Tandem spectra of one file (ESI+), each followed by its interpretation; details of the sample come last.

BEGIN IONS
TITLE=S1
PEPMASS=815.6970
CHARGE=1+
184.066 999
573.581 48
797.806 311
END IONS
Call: Tentatively the lipid SM 42:1;O2 (C47H95N2O6P, [M+H]+). Estimated probability 0.55. Eluted at 69.4 min.

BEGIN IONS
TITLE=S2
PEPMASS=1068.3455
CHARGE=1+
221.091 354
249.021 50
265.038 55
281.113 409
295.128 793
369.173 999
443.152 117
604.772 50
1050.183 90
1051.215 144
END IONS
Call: Likely siloxane background ion. A better scan would help confirm this. Estimated probability 0.93. Eluted at 68.8 min.

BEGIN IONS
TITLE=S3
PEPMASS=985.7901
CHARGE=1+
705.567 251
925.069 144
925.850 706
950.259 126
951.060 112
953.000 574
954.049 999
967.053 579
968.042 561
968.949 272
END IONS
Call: Tentative composition C63H105N2O6+. Another ion of the same compound would help confirm this. Much of the strong signal is not assigned to this ion. Eluted at 69.4 min.

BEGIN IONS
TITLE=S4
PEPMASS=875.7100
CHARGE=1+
573.610 82
577.643 66
593.584 155 C39H77O3+
595.576 999 C40H76NaO+
597.571 177
619.590 98
621.601 702 C44H77O+
690.800 98
857.784 127
858.926 295
END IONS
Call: Tentative composition C55H96NaO6+. Eluted at 69.3 min.

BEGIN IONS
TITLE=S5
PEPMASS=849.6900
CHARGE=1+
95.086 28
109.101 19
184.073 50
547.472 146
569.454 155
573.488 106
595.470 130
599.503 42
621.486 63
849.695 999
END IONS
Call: By mass alone: 109.101 C8H13+, 95.086 C7H11+. No confident formula. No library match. Eluted at 69.0 min.

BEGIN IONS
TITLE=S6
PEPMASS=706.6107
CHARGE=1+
133.101 46 C10H13+
145.101 40 C11H13+
159.117 134 C12H15+
184.073 999 C5H15NO4P+
213.164 46 C16H21+
367.336 474 C27H43+
385.347 98 C27H45O+
END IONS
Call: Tentatively the lipid PC O-32:0 (C40H84NO6P, [M+H]+). Estimated probability 0.56. Eluted at 69.1 min.

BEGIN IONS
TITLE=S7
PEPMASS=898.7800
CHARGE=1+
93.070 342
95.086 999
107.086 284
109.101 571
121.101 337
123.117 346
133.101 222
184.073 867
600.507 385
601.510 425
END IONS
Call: By mass alone: 133.101 C10H13+, 123.117 C9H15+, 121.101 C9H13+, 109.101 C8H13+, 107.086 C8H11+, 95.086 C7H11+, 93.070 C7H9+. No confident formula. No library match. Eluted at 69.3 min.

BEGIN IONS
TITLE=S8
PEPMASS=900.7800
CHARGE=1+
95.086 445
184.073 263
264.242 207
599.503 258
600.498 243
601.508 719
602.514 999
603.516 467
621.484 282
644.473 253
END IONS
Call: By mass alone: 95.086 C7H11+. No confident formula. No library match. Eluted at 69.4 min.

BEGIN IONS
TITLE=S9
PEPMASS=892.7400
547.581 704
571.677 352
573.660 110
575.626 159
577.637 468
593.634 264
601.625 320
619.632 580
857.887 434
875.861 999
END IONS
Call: Tentative composition C57H98NO6+. Eluted at 68.7 min.

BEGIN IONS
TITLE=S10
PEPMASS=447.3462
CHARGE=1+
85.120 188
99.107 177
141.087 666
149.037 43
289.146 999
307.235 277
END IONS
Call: Tentative composition C28H47O4+. A better scan would help confirm this. Much of the strong signal is not assigned to this ion. Eluted at 69.2 min.

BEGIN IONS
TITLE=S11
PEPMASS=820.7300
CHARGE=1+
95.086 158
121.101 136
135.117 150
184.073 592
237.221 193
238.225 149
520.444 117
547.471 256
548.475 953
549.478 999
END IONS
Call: By mass alone: 135.117 C10H15+, 121.101 C9H13+, 95.086 C7H11+. No confident formula. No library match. Eluted at 68.7 min.

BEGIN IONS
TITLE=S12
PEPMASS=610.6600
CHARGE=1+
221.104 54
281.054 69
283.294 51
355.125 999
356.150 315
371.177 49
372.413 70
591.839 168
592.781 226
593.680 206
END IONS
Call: Likely siloxane background ion. A better scan would help confirm this. Estimated probability 0.93. Eluted at 68.5 min.

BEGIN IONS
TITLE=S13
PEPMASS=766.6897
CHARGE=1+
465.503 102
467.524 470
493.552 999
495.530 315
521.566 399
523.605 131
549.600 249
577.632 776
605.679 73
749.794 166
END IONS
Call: Tentative composition C47H92NO6+. Eluted at 68.7 min.

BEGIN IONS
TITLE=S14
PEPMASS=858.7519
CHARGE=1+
559.635 147
561.625 593
573.597 551 C40H77O+
575.607 47
587.652 643 C42H83+
599.654 207 C43H83+
601.641 74
823.862 109
841.200 60
841.885 999
END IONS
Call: Tentative composition C54H100NO6+. Estimated probability 0.65. Eluted at 69.5 min.

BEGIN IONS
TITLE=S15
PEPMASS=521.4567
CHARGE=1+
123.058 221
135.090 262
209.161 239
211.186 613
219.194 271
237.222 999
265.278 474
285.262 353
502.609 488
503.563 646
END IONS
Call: Tentative composition C33H61O4+. Eluted at 68.7 min.

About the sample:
Sample origin: Mus musculus; MERS coronavirus
MS platform: LTQ Orbitrap Velos
Sample metadata: strain: C57BL/6J-hDPP4; time: day 2; dose: 5x10^4 pfu; method: lipidomics LC-MS/MS positive mode, LTQ Orbitrap Velos, HSS T3; treatment: icMERS-CoV MA1 infection, 5x10^4 pfu; material: lung
Study: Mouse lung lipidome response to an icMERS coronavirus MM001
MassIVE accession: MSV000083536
